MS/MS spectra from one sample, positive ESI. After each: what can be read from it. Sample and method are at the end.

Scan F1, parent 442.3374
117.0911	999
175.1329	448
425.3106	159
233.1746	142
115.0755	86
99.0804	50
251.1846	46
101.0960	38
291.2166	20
Likely PPG (7), CC(O)COC(C)COC(C)COC(C)COC(C)COC(C)COC(C)CO (C21H44O8, [M+NH4]+). Likely class: Organooxygen compounds. Estimated probability 0.76. RT = 215 s.
Possible structures for C21H44O8 [M+NH4]+ (probability): PPG (7), CC(O)COC(C)COC(C)COC(C)COC(C)COC(C)COC(C)CO, p=0.76; CC(O)COCC(C)OCC(C)OCC(C)OCC(C)OCC(C)OCC(C)O, p=0.04; none of these, p=0.20
Peak assignments: 425.3106: C21H45O8+ (NH3 lost); 251.1846: C12H27O5+ (C9H21NO3 lost); 233.1746: C12H25O4+; 175.1329: C9H19O3+; 117.0911: C6H13O2+; 115.0755: C6H11O2+; 99.0804: C6H11O+

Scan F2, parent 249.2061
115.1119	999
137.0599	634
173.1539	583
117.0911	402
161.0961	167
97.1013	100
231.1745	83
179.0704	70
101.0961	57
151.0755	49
Ion C13H29O4+, likely [M+H]+ of C13H28O4; structure open. Likely class: Organooxygen compounds. Estimated probability 0.84. RT = 242 s.
Peak assignments: 173.1539: C10H21O2+ (C3H8O2 lost); 117.0911: C6H13O2+ (C7H16O2 lost); 115.1119: C7H15O+ (C6H14O3 lost); 101.0961: C6H13O+ (C7H16O3 lost); 97.1013: C7H13+ (C6H16O4 lost)

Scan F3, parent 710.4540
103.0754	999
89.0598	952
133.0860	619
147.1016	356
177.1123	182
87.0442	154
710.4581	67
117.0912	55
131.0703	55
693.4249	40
[M+NH4]+ of C31H64O16; best candidate, uncertain: COCCOCCOCCOCCOCCOCCOCCOCCOCCOCCOCCOCCOCCOCCOCCO. Likely class: Organooxygen compounds. Estimated probability 0.62. RT = 169 s.
Possible structures for C31H64O16 [M+NH4]+ (probability): COCCOCCOCCOCCOCCOCCOCCOCCOCCOCCOCCOCCOCCOCCOCCO, p=0.62; none of these, p=0.38
Peak assignments: 710.4581: C31H68NO16+ (precursor); 177.1123: C8H17O4+; 147.1016: C7H15O3+; 133.0860: C6H13O3+; 131.0703: C6H11O3+; 117.0912: C6H13O2+; 103.0754: C5H11O2+; 89.0598: C4H9O2+; 87.0442: C4H7O2+

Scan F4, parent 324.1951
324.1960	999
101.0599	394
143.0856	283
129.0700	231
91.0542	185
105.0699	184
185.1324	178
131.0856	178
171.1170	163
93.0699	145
Best ion formula, uncertain: C21H26NO2+. Estimated probability 0.77. RT = 192 s.
Peak assignments: 324.1960: C21H26NO2+ (precursor); 185.1324: C14H17+ (C7H9NO2 lost); 171.1170: C13H15+ (C8H11NO2 lost); 143.0856: C11H11+ (C10H15NO2 lost); 131.0856: C10H11+ (C11H15NO2 lost); 129.0700: C10H9+ (C11H17NO2 lost); 105.0699: C8H9+; 101.0599: C5H9O2+; 93.0699: C7H9+; 91.0542: C7H7+

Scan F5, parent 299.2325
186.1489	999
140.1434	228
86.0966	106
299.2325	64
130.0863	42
Ranked ion formulas (unconfirmed): C16H31N2O3+, score 0.86. If right, neutral C16H30N2O3, [M+H]+. If C16H31N2O3+: assigned ions: 186.1489 C10H20NO2+, 140.1434 C9H18N+, 130.0863 C6H12NO2+, 86.0966 C5H12N+. RT = 189 s

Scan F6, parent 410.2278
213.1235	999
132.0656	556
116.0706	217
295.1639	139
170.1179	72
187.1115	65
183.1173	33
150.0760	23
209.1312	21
Best ion formula, uncertain: C20H32N3O6+. Estimated probability 0.61. RT = 196 s.
Possible structures for C20H31N3O6 [M+H]+ (probability): CC(C)(C)OC(=O)N1CCCC1C(=O)N1CCCC1C(=O)N1CCCC1C(=O)O, p=0.30; none of these, p=0.70
Peak assignments: 213.1235: C10H17N2O3+ (C10H15NO3 lost); 187.1115: C13H15O+; 170.1179: C9H16NO2+; 132.0656: C5H10NO3+; 116.0706: C5H10NO2+

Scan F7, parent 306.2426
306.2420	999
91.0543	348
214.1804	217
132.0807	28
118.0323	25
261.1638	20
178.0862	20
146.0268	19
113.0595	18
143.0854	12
Ion C19H32NO2+, likely [M]+ of C19H32NO2; structure open. Estimated probability 0.83. RT = 198 s.
Possible structures (probability): C[N+](C)(CCCCCCCCCC(=O)O)Cc1ccccc1 as [M]+ (in silico), p=0.16; O=C(O)CCCCCCCCCCCNCc1ccccc1 as [M+H]+ (in silico), p=0.03; none of these, p=0.81
Peak assignments: 306.2420: C19H32NO2+ (precursor); 214.1804: C12H24NO2+ (C7H8 lost); 178.0862: C10H12NO2+ (C9H20 lost); 132.0807: C9H10N+ (C10H22O2 lost); 113.0595: C6H9O2+ (C13H23N lost); 91.0543: C7H7+

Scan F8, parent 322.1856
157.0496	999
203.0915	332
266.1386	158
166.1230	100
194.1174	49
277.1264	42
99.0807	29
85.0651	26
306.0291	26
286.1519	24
Ion C14H28NO7+, likely [M+NH4]+ of C14H24O7; structure open. Estimated probability 0.85. RT = 207 s.
Peak assignments: 203.0915: C9H15O5+ (C5H13NO2 lost); 194.1174: C11H16NO2+ (C3H12O5 lost); 166.1230: C10H16NO+ (C4H12O6 lost); 157.0496: C7H9O4+ (C7H19NO3 lost)

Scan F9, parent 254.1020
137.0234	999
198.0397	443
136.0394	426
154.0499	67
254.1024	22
Ion C12H16NO5+, likely [M+H]+ of C12H15NO5; structure open. Estimated probability 0.82. RT = 211 s.
Peak assignments: 254.1024: C12H16NO5+ (precursor); 198.0397: C8H8NO5+ (C4H8 lost); 154.0499: C7H8NO3+ (C5H8O2 lost); 137.0234: C7H5O3+ (C5H11NO2 lost); 136.0394: C7H6NO2+ (C5H10O3 lost)

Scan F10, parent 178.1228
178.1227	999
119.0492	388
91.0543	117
The ion is C11H16NO+. Estimated probability 1.00. RT = 257 s.
Possible structures for C11H16NO [M]+ (probability): trimethyl(phenacyl)azanium, C[N+](C)(C)CC(=O)c1ccccc1, p=0.28; (2-formylphenyl)methyl-trimethylazanium, C[N+](C)(C)Cc1ccccc1C=O, p=0.18; [(E)-2-(4-hydroxyphenyl)ethenyl]-trimethylazanium, C[N+](C)(C)C=Cc1ccc(O)cc1, p=0.13; trimethyl-(4-methylbenzoyl)azanium, Cc1ccc(C(=O)[N+](C)(C)C)cc1, p=0.05; none of these, p=0.36
Peak assignments: 178.1227: C11H16NO+ (precursor); 119.0492: C8H7O+ (C3H9N lost); 91.0543: C7H7+ (C4H9NO lost)

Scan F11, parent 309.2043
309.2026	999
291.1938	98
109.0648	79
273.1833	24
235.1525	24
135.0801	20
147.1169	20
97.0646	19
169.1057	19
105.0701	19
Best ion formula, uncertain: C16H30NaO4+. Estimated probability 0.73. RT = 254 s.
Peak assignments: 309.2026: C16H30NaO4+ (precursor); 291.1938: C16H28NaO3+ (H2O lost); 147.1169: C11H15+ (C5H15NaO4 lost); 135.0801: C9H11O+ (C7H19NaO3 lost); 109.0648: C7H9O+; 105.0701: C8H9+; 97.0646: C6H9O+

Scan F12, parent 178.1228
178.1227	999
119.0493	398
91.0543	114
The ion is C11H16NO+. Estimated probability 1.00. RT = 234 s.
Peak assignments: 178.1227: C11H16NO+ (precursor); 119.0493: C8H7O+ (C3H9N lost); 91.0543: C7H7+ (C4H9NO lost)

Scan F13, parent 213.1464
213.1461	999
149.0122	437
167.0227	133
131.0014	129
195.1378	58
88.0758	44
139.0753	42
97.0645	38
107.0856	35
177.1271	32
Unknown. RT = 208 s

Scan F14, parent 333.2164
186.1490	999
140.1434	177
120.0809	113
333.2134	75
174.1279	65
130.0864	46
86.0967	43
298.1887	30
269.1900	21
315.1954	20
Ranked ion formulas (unconfirmed): C19H29N2O3+, score 0.57. If right, neutral C19H28N2O3, [M+H]+. If C19H29N2O3+: peaks explained: 186.1490 C10H20NO2+, 174.1279 C12H16N+, 140.1434 C9H18N+, 130.0864 C6H12NO2+, 120.0809 C8H10N+, 86.0967 C5H12N+. RT = 237 s

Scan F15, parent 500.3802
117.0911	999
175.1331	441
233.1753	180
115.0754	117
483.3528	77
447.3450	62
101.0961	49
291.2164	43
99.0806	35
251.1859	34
Likely PPG (8), CC(O)COC(C)COC(C)COC(C)COC(C)COC(C)COC(C)COC(C)CO (C24H50O9, [M+NH4]+). Likely class: Organooxygen compounds. Estimated probability 0.77. RT = 233 s.
Possible structures for C24H50O9 [M+NH4]+ (probability): PPG (8), CC(O)COC(C)COC(C)COC(C)COC(C)COC(C)COC(C)COC(C)CO, p=0.77; OCCCOCCCOCCCOCCCOCCCOCCCOCCCOCCCO, p=0.05; CC(O)COC(C)COC(C)COC(C)COCC(C)OCC(C)OCC(C)OCC(C)O, p=0.04; none of these, p=0.14
Peak assignments: 483.3528: C24H51O9+ (NH3 lost); 233.1753: C12H25O4+; 175.1331: C9H19O3+; 117.0911: C6H13O2+; 115.0754: C6H11O2+; 101.0961: C6H13O+

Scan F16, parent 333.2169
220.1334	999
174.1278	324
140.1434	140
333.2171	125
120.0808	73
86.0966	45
Ranked ion formulas (unconfirmed): C19H29N2O3+, score 0.83. If right, neutral C19H28N2O3, [M+H]+. If C19H29N2O3+: main product ions: 220.1334 C13H18NO2+, 174.1278 C12H16N+, 140.1434 C9H18N+, 120.0808 C8H10N+, 86.0966 C5H12N+. RT = 201 s

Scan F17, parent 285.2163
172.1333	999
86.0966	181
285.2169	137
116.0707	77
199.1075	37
Best ion formula, uncertain: C15H29N2O3+. Likely class: Carboxylic acids and derivatives. Estimated probability 0.57. RT = 190 s.
Peak assignments: 285.2169: C15H29N2O3+ (precursor); 172.1333: C9H18NO2+ (C6H11NO lost); 116.0707: C5H10NO2+ (C10H19NO lost); 86.0966: C5H12N+ (C10H17NO3 lost)

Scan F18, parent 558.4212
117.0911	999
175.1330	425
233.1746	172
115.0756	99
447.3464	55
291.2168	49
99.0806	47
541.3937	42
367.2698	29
[M+NH4]+ of C27H56O10; best candidate, uncertain: PPG (9), CC(O)COC(C)COC(C)COC(C)COC(C)COC(C)COC(C)COC(C)COC(C)CO. Likely class: Organooxygen compounds. Estimated probability 0.67. RT = 251 s.
Possible structures for C27H56O10 [M+NH4]+ (probability): PPG (9), CC(O)COC(C)COC(C)COC(C)COC(C)COC(C)COC(C)COC(C)COC(C)CO, p=0.67; none of these, p=0.33
Peak assignments: 541.3937: C27H57O10+ (NH3 lost); 291.2168: C15H31O5+; 233.1746: C12H25O4+; 175.1330: C9H19O3+; 117.0911: C6H13O2+; 115.0756: C6H11O2+; 99.0806: C6H11O+

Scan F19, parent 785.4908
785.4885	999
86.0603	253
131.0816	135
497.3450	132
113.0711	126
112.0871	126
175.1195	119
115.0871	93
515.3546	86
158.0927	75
Best ion formula, uncertain: C35H65N10O10+. Estimated probability 0.58. RT = 230 s.
Peak assignments: 785.4885: C35H65N10O10+ (precursor); 175.1195: C6H15N4O2+; 158.0927: C6H12N3O2+; 131.0816: C5H11N2O2+; 115.0871: C5H11N2O+; 113.0711: C5H9N2O+; 112.0871: C5H10N3+; 86.0603: C4H8NO+

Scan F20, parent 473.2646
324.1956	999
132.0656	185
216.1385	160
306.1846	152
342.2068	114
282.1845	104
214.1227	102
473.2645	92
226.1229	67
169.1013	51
Tentatively Macrotermycin A, CC1C=CC=CC=CC=CC=CC(OC2OCC(O)C(O)C2N)C(C)(O)C=CC=CC(=O)NC1 or a related isomer (C26H36N2O6, [M+H]+). Likely class: Organooxygen compounds. Estimated probability 0.50. RT = 219 s.
Possible structures for C26H36N2O6 [M+H]+ (probability): Macrotermycin A, CC1C=CC=CC=CC=CC=CC(OC2OCC(O)C(O)C2N)C(C)(O)C=CC=CC(=O)NC1, p=0.10; Macrotermycin B, CC1C=CC=CC2C=CC3C=CC(OC4OCC(O)C(O)C4N)C4(C)OC(CC(=O)NC1)C2C34, p=0.08; none of these, p=0.82
Peak assignments: 473.2645: C26H37N2O6+ (precursor); 342.2068: C21H28NO3+ (C5H9NO3 lost); 324.1956: C21H26NO2+ (C5H11NO4 lost); 306.1846: C21H24NO+ (C5H13NO5 lost); 282.1845: C19H24NO+ (C7H13NO5 lost); 226.1229: C15H16NO+; 216.1385: C14H18NO+; 214.1227: C14H16NO+; 169.1013: C13H13+; 132.0656: C5H10NO3+

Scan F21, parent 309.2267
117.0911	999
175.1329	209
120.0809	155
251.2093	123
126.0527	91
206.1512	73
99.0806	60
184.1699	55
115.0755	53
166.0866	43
Ranked ion formulas (unconfirmed): C15H33O6+, score 0.20. By mass alone: 120.0809 C8H10N+. RT = 172 s

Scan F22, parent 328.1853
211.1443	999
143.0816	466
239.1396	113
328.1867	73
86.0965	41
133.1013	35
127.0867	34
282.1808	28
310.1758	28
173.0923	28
Best ion formula, uncertain: C15H26N3O5+. Estimated probability 0.73. RT = 196 s.
Peak assignments: 328.1867: C15H26N3O5+ (precursor); 239.1396: C12H19N2O3+ (C3H7NO2 lost); 211.1443: C11H19N2O2+ (C4H7NO3 lost); 143.0816: C6H11N2O2+ (C9H15NO3 lost); 86.0965: C5H12N+

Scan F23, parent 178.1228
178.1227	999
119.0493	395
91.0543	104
The ion is C11H16NO+. Estimated probability 1.00. RT = 245 s.
Peak assignments: 178.1227: C11H16NO+ (precursor); 119.0493: C8H7O+ (C3H9N lost); 91.0543: C7H7+ (C4H9NO lost)

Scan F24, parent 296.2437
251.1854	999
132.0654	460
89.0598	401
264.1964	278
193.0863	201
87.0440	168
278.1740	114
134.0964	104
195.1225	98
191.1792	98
The ion is C14H34NO5+. This scan alone may not settle the call. Estimated probability 0.95. RT = 175 s.
Peak assignments: 251.1854: C12H27O5+ (C2H7N lost); 195.1225: C8H19O5+ (C6H15N lost); 89.0598: C4H9O2+; 87.0440: C4H7O2+

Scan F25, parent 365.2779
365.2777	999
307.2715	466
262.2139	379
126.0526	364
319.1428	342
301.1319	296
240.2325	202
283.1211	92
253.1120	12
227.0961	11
[M+Na]+ of C19H38N2O3; probably Lauramidopropyl betaine, CCCCCCCCCCCC(=O)NCCC[N+](C)(C)CC(=O)[O-] or a near isomer. Likely class: Carboxylic acids and derivatives. Estimated probability 0.89. RT = 257 s.
Possible structures for C19H38N2O3 [M+Na]+ (probability): Lauramidopropyl betaine, CCCCCCCCCCCC(=O)NCCC[N+](C)(C)CC(=O)[O-], p=0.89; none of these, p=0.11
Peak assignments: 365.2777: C19H38N2NaO3+ (precursor); 307.2715: C17H36N2NaO+ (C2H2O2 lost); 262.2139: C15H29NNaO+ (C4H9NO2 lost); 240.2325: C15H30NO+ (C4H8NNaO2 lost); 126.0526: C4H9NNaO2+

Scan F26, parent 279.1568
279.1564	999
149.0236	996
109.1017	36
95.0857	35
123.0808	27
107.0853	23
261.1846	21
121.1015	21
Best ion formula, uncertain: C14H24NaO4+. The call may need more than this one scan. RT = 257 s

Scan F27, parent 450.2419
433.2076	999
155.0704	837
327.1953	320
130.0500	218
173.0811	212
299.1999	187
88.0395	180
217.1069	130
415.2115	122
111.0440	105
By mass alone: 130.0500 C5H8NO3+, 88.0395 C3H6NO2+. RT = 225 s

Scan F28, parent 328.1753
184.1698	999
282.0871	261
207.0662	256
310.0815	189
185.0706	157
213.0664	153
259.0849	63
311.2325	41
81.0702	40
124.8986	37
Best ion formula, uncertain: C16H26NO6+. RT = 216 s

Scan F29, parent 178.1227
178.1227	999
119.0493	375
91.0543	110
The ion is C11H16NO+. Estimated probability 1.00. RT = 227 s.
Peak assignments: 178.1227: C11H16NO+ (precursor); 119.0493: C8H7O+ (C3H9N lost); 91.0543: C7H7+ (C4H9NO lost)

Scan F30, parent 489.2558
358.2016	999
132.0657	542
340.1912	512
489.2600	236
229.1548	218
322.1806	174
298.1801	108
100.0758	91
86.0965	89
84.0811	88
By mass alone: 132.0657 C5H10NO3+, 86.0965 C5H12N+, 84.0811 C5H10N+. RT = 179 s

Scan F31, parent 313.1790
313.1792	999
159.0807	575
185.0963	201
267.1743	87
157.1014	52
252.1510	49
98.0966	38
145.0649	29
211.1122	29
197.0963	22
Ion C20H25O3+, likely [M+H]+ of C20H24O3; structure open. Likely class: Prenol lipids. Estimated probability 0.82. RT = 240 s.
Possible structures (probability): C=C(C)c1ccc2c(c1)C(=O)CC1C(C)(C(=O)O)CCCC21C as [M+H]+ (in silico), p=0.09; 15-Hydroxy-7-oxodehydroabietic acid, CC(C)(O)c1ccc2c(c1)C(=O)CC1C(C)(C(=O)O)CCCC21C as [M+H-H2O]+, p=0.08; none of these, p=0.83
Peak assignments: 313.1792: C20H25O3+ (precursor); 267.1743: C19H23O+ (CH2O2 lost); 211.1122: C15H15O+ (C5H10O2 lost); 185.0963: C13H13O+ (C7H12O2 lost); 159.0807: C11H11O+ (C9H14O2 lost); 157.1014: C12H13+ (C8H12O3 lost); 145.0649: C10H9O+ (C10H16O2 lost)

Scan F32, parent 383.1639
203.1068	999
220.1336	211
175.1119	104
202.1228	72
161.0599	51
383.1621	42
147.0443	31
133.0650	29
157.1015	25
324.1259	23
Ranked ion formulas (unconfirmed): C18H27N2O5S+, score 0.44; C21H24ClN4O+, score 0.39. RT = 184 s

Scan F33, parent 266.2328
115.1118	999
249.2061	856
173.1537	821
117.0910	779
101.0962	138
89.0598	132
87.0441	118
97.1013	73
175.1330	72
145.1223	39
[M+NH4]+ of C13H28O4; best candidate, uncertain: Tri(propylene glycol) butyl ether, CCCCOCC(C)OCC(C)OCC(C)O. Likely class: Organooxygen compounds. Estimated probability 0.70. RT = 237 s.
Possible structures for C13H28O4 [M+NH4]+ (probability): Tri(propylene glycol) butyl ether, CCCCOCC(C)OCC(C)OCC(C)O, p=0.70; 3-[3-(3-butoxypropoxy)propoxy]propan-1-ol, CCCCOCCCOCCCOCCCO, p=0.08; none of these, p=0.22
Peak assignments: 249.2061: C13H29O4+ (NH3 lost); 173.1537: C10H21O2+ (C3H11NO2 lost); 117.0910: C6H13O2+ (C7H19NO2 lost); 115.1118: C7H15O+ (C6H17NO3 lost); 101.0962: C6H13O+ (C7H19NO3 lost); 97.1013: C7H13+ (C6H19NO4 lost); 89.0598: C4H9O2+ (C9H23NO2 lost); 87.0441: C4H7O2+ (C9H25NO2 lost)

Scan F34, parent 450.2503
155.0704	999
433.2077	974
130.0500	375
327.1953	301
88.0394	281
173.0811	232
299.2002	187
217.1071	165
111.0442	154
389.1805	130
Best ion formula, uncertain: C24H36NO7+. This scan alone may not settle the call. Estimated probability 0.82. RT = 224 s.
Peak assignments: 327.1953: C21H27O3+ (C3H9NO4 lost); 299.2002: C20H27O2+ (C4H9NO5 lost); 217.1071: C10H17O5+; 173.0811: C8H13O4+; 155.0704: C8H11O3+; 111.0442: C6H7O2+

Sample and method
Species: Amycolatopsis
Mass spectrometer: Q-Exactive
Preparation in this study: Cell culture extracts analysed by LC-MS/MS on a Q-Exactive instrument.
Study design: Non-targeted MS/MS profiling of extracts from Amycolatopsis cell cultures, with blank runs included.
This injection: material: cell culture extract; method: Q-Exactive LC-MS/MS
Project: Amycolatopsis Extracts
Keywords: Amycolatopsis, LC-MS/MS, extracts
